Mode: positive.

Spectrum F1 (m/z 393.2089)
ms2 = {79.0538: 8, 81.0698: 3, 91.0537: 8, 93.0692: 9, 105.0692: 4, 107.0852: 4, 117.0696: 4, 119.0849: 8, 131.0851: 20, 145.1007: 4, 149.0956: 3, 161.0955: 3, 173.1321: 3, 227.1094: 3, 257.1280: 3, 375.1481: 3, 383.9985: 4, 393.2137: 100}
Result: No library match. Tentative formulas, best first: C22H33O4S+ (84% of fragment height). Low-mass fragments fit 173.1321 C13H17+, 149.0956 C10H13O+, 145.1007 C11H13+, 131.0851 C10H11+, 119.0849 C9H11+, 117.0696 C9H9+, 107.0852 C8H11+, 105.0692 C8H9+, 93.0692 C7H9+, 91.0537 C7H7+, 81.0698 C6H9+, 79.0538 C6H7+. Often a marker: 91.0537 (benzyl or tropylium); isomers are possible. Observed at 352 s.

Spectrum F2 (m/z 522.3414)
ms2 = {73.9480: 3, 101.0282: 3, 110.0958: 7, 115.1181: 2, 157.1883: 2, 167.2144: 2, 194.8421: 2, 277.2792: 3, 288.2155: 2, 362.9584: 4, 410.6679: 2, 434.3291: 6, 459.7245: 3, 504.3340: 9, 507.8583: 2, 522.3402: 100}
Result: Tentative composition C29H48NO7+. This spectrum alone may not be enough to confirm it. Observed at 354 s.

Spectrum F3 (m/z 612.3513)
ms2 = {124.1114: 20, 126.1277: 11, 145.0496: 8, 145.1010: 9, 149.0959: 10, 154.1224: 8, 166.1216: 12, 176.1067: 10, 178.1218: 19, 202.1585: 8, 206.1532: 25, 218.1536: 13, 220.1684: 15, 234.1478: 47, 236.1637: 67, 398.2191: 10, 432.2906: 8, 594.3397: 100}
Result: Tentative composition C35H50NO8+. Observed at 371 s.
Peaks: m/z 594.3397 C35H48NO7+ | m/z 236.1637 C14H22NO2+ | m/z 234.1478 C14H20NO2+ | m/z 220.1684 C14H22NO+ | m/z 218.1536 C14H20NO+ | m/z 206.1532 C13H20NO+ | m/z 202.1585 C14H20N+ | m/z 178.1218 C11H16NO+ | m/z 176.1067 C11H14NO+ | m/z 166.1216 C10H16NO+ | m/z 154.1224 C9H16NO+ | m/z 149.0959 C10H13O+ | m/z 145.1010 C11H13+ | m/z 145.0496 C6H9O4+ | m/z 126.1277 C8H16N+ | m/z 124.1114 C8H14N+
Ranked candidates for C35H49NO8 [M+H]+: CC=C(C)C1OC2(CC(=NOC)C1C)CC1CC(CC=C(C)CC(C)C=CC=C3COC4C(O)C(C)=CC(C(=O)O1)C34O)O2 14% | something else 86%

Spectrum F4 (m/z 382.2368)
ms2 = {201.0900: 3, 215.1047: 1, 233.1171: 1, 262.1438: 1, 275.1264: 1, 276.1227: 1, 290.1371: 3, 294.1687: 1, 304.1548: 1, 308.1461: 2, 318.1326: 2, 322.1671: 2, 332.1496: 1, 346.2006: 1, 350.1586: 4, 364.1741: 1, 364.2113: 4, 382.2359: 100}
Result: Tentative composition C24H32NO3+. Observed at 381 s.

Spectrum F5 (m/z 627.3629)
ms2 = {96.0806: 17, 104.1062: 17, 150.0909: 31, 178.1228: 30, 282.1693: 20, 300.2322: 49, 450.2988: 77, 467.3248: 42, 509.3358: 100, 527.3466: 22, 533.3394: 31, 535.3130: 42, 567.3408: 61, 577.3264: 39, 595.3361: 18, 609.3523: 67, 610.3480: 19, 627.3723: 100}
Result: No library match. No confident formula. Losses from the precursor: H2O to 609.3523, CH4O to 595.3361, C2H4O2 to 567.3408. Low-mass fragments fit 150.0909 C9H12NO+, 104.1062 C5H14NO+, 96.0806 C6H10N+. Often a marker: 104.1062 (choline); isomers are possible. Observed at 421 s.

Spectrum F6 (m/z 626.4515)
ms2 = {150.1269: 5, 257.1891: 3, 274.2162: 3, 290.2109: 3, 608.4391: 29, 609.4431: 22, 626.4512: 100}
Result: Tentative composition C37H60N3O5+. Observed at 438 s.
Peaks: m/z 626.4512 C37H60N3O5+ precursor | m/z 608.4391 C37H58N3O4+ | m/z 290.2109 C18H28NO2+ | m/z 274.2162 C18H28NO+ | m/z 257.1891 C18H25O+ | m/z 150.1269 C10H16N+

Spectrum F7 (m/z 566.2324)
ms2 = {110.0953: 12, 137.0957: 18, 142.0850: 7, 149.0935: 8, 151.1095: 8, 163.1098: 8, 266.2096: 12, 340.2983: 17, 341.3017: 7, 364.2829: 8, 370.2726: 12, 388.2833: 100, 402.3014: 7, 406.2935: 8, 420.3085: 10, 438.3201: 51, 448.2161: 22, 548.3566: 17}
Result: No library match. No confident formula. Low-mass fragments fit 137.0957 C9H13O+. Observed at 444 s.

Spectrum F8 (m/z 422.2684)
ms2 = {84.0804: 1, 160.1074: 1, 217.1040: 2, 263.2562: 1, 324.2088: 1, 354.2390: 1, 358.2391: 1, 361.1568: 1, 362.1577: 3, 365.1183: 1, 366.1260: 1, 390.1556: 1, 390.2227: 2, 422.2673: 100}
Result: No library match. No confident formula. Low-mass fragments fit 160.1074 C6H14N3O2+, 84.0804 C5H10N+. Often a marker: 84.0804 (lysine or pipecolate immonium); isomers are possible. Observed at 448 s.

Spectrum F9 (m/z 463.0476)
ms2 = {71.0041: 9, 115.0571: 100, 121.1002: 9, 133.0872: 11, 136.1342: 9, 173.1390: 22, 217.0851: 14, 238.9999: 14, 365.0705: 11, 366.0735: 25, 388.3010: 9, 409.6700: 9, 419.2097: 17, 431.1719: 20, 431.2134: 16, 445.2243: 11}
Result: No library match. No confident formula. Losses from the precursor: H3PO4 to 365.0705. Low-mass fragments fit 173.1390 C7H17N4O+, 121.1002 C9H13+. Observed at 479 s.

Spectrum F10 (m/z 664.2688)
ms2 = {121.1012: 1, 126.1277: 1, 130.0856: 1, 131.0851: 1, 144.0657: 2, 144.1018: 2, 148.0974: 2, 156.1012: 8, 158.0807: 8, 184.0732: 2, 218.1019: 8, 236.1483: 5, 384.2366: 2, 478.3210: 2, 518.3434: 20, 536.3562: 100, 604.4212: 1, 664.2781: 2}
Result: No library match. No confident formula. Low-mass fragments fit 158.0807 C7H12NO3+, 156.1012 C8H14NO2+. Observed at 491 s.

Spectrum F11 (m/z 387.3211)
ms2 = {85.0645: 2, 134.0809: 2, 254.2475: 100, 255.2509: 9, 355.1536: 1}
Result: Tentative composition C21H43N2O4+. Observed at 519 s.
Peaks: m/z 254.2475 C16H32NO+

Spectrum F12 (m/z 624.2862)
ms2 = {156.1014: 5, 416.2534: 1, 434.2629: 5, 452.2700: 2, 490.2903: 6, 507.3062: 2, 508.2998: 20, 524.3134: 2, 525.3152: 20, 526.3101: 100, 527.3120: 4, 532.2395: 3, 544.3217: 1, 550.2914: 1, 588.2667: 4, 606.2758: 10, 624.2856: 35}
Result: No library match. No confident formula. Losses from the precursor: H2O to 606.2758. Low-mass fragments fit 156.1014 C8H14NO2+. Observed at 557 s.

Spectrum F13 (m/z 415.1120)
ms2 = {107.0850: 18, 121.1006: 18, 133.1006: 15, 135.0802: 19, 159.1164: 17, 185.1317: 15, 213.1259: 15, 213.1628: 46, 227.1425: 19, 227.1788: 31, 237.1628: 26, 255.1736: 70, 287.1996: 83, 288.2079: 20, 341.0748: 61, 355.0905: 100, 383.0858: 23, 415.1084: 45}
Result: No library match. No confident formula. Losses from the precursor: CH4O to 383.0858, C2H4O2 to 355.0905. Low-mass fragments fit 159.1164 C12H15+, 135.0802 C9H11O+, 133.1006 C10H13+, 121.1006 C9H13+, 107.0850 C8H11+. Observed at 597 s.

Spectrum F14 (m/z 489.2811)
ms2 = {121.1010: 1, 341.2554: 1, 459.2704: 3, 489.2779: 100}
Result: Tentative composition C26H42NaO7+. Observed at 617 s.
Peaks: m/z 489.2779 C26H42NaO7+ precursor | m/z 459.2704 C25H40NaO6+ | m/z 121.1010 C9H13+

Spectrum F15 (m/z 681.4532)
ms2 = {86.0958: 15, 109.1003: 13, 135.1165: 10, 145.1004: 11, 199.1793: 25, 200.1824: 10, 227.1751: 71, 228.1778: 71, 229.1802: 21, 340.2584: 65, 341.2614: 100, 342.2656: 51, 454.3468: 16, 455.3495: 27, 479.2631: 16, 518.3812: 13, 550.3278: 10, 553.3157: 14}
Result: Tentative composition C34H61N6O8+. Observed at 624 s.
Peaks: m/z 518.3812 C31H52NO5+ | m/z 479.2631 C26H39O8+ | m/z 455.3495 C30H47O3+ | m/z 454.3468 C21H48N3O7+ | m/z 342.2656 C22H34N2O+• | m/z 340.2584 C18H34N3O3+ | m/z 227.1751 C12H23N2O2+ | m/z 199.1793 C11H23N2O+ | m/z 145.1004 C11H13+ | m/z 135.1165 C10H15+ | m/z 109.1003 C8H13+ | m/z 86.0958 C5H12N+

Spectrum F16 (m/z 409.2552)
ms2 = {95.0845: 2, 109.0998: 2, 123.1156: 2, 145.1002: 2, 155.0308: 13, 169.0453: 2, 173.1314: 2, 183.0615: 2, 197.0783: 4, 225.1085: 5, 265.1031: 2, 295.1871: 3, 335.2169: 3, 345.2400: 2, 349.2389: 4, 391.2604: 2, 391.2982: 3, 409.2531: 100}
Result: Tentative composition C21H38NaO6+. Observed at 631 s.
Peaks: m/z 409.2531 C21H38NaO6+ precursor | m/z 335.2169 C18H32NaO4+ | m/z 295.1871 C15H28NaO4+ | m/z 265.1031 C12H18NaO5+ | m/z 225.1085 C10H18NaO4+ | m/z 197.0783 C8H14NaO4+ | m/z 183.0615 C7H12NaO4+ | m/z 173.1314 C13H17+ | m/z 155.0308 C5H8NaO4+ | m/z 145.1002 C11H13+ | m/z 123.1156 C9H15+ | m/z 109.0998 C8H13+ | m/z 95.0845 C7H11+

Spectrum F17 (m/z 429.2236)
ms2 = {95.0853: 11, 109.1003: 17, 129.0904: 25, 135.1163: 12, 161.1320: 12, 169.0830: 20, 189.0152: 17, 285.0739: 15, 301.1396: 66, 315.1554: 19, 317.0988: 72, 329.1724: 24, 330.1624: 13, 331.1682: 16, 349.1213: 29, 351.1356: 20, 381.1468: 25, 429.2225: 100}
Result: Tentative composition C23H34NaO6+. Observed at 633 s.
Peaks: m/z 429.2225 C23H34NaO6+ precursor | m/z 329.1724 C20H25O4+ | m/z 317.0988 C15H18NaO6+ | m/z 315.1554 C17H24NaO4+ | m/z 301.1396 C16H22NaO4+ | m/z 189.0152 C8H6NaO4+ | m/z 169.0830 C7H14NaO3+ | m/z 161.1320 C12H17+ | m/z 135.1163 C10H15+ | m/z 129.0904 C7H13O2+ | m/z 109.1003 C8H13+ | m/z 95.0853 C7H11+

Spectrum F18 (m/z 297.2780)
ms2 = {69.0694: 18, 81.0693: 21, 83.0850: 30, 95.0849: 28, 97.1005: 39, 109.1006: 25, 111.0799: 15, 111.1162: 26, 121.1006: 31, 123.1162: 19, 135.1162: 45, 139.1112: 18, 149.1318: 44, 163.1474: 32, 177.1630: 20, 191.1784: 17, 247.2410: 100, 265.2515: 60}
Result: Likely formula C19H36O2 ([M+H]+, ion C19H37O2+). Class: Fatty Acyls. Observed at 644 s.
Peaks: m/z 265.2515 C18H33O+ | m/z 247.2410 C18H31+ | m/z 163.1474 C12H19+ | m/z 149.1318 C11H17+ | m/z 139.1112 C9H15O+ | m/z 135.1162 C10H15+ | m/z 123.1162 C9H15+ | m/z 121.1006 C9H13+ | m/z 111.1162 C8H15+ | m/z 111.0799 C7H11O+ | m/z 109.1006 C8H13+ | m/z 97.1005 C7H13+ | m/z 95.0849 C7H11+ | m/z 83.0850 C6H11+ | m/z 81.0693 C6H9+ | m/z 69.0694 C5H9+

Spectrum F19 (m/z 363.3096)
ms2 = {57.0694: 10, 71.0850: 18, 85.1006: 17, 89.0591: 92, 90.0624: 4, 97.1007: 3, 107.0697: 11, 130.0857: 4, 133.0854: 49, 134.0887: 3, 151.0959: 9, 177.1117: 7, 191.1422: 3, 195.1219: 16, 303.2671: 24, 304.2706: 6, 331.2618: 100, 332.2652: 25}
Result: Composition C20H43O5+; not identified further. Class: Organooxygen compounds. Observed at 654 s.
Peaks: m/z 195.1219 C8H19O5+ | m/z 151.0959 C6H15O4+ | m/z 107.0697 C4H11O3+ | m/z 85.1006 C6H13+ | m/z 71.0850 C5H11+ | m/z 57.0694 C4H9+

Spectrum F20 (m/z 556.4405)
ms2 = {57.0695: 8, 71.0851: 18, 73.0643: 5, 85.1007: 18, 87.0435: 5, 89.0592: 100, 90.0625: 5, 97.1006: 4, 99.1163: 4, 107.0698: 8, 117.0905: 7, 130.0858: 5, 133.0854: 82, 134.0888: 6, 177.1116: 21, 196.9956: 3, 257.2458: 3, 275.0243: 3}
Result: Tentatively Octaethylene glycol monododecyl ether, CCCCCCCCCCCCOCCOCCOCCOCCOCCOCCOCCOCCO or a related isomer (C28H58O9, [M+NH4]+). Class: Organooxygen compounds. Observed at 664 s.
Peaks: m/z 177.1116 C8H17O4+ | m/z 133.0854 C6H13O3+ | m/z 117.0905 C6H13O2+ | m/z 107.0698 C4H11O3+ | m/z 99.1163 C7H15+ | m/z 89.0592 C4H9O2+ | m/z 87.0435 C4H7O2+ | m/z 85.1007 C6H13+ | m/z 73.0643 C4H9O+ | m/z 71.0851 C5H11+ | m/z 57.0695 C4H9+
Ranked candidates for C28H58O9 [M+NH4]+: Octaethylene glycol monododecyl ether, CCCCCCCCCCCCOCCOCCOCCOCCOCCOCCOCCOCCO 34% | something else 66%

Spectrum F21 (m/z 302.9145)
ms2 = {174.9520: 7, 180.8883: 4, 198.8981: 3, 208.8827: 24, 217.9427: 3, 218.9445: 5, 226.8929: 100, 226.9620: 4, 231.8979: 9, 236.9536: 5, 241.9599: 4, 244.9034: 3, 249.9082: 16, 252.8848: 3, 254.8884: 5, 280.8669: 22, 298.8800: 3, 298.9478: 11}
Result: Likely inorganic or metal-containing ion. Observed at 856 s.

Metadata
MS platform: Q Exactive
Run type: standard
Data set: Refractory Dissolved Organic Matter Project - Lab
